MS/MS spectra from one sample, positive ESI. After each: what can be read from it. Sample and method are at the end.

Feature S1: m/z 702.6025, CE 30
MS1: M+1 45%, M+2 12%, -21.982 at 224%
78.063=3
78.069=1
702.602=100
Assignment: Ion formula C42H81NNaO5+; adduct and structure open. Another ion of the same compound would help confirm this. tR 6.6 min.

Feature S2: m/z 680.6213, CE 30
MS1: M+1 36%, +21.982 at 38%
81.070=53 C6H9+
93.070=14 C7H9+
95.086=48 C7H11+
107.086=20 C8H11+
109.101=32 C8H13+
119.086=16 C9H11+
121.101=24 C9H13+
123.117=17 C9H15+
133.101=13 C10H13+
135.117=14 C10H15+
149.133=13 C11H17+
165.091=49 C10H13O2+
166.095=16
262.253=50 C18H32N+
280.264=43 C18H34NO+
298.274=16 C18H36NO2+
456.184=13
511.243=15
512.247=36
644.598=19 C42H78NO3+ (loss of 2 H2O)
662.609=100 C42H80NO4+ (loss of H2O)
680.622=66 C42H82NO5+ (precursor)
Assignment: C42H82NO5+; most likely C42H81NO5 as [M+H]+. No structure assigned. Likely class: Sphingolipids. This scan alone may not settle the call. tR 6.6 min.

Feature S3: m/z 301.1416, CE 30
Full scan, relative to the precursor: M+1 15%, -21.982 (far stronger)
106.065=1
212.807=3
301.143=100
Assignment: Ion formula C16H22NaO4+; adduct and structure open. Another ion of the same compound would help confirm this. tR 6.6 min.

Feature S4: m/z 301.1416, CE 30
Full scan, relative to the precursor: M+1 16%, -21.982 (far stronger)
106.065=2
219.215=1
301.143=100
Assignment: Ion formula C16H22NaO4+; adduct and structure open. Another ion of the same compound would help confirm this. tR 6.7 min.

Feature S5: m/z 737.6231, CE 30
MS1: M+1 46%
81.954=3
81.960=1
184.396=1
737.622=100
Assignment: Ion formula probably C50H82NaO2+. Another ion of the same compound would help confirm this. tR 6.6 min.

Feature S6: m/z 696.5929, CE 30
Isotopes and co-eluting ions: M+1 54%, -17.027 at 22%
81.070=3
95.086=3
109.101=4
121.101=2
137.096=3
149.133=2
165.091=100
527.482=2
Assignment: Fragments with one fitting formula: 165.091 C10H13O2+. Ranked ion formulas (unconfirmed): C45H78NO4+ (100% of fragment height). Top candidate: [M+NH4]+ of C45H74O4. tR 6.6 min.

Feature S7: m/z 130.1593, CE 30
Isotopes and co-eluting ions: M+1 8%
74.097=12 C4H12N+ (loss of C4H8)
88.112=54 C5H14N+ (loss of C3H6)
92.696=1
130.159=100 C8H20N+ (precursor)
Assignment: Ion formula C8H20N+; adduct and structure open. Likely class: Organonitrogen compounds. tR 6.6 min.

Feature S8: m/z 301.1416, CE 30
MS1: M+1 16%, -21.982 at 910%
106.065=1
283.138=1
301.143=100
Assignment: Ion formula C16H22NaO4+; adduct and structure open. Another ion of the same compound would help confirm this. tR 6.6 min.

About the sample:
Organism: Arabidopsis thaliana
Acquired on: Thermo Q Exactive HF hybrid Orbitrap
Sample: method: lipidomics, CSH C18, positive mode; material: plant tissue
Study: Arabidopsis Nit1 knockout metabolomics
Accession: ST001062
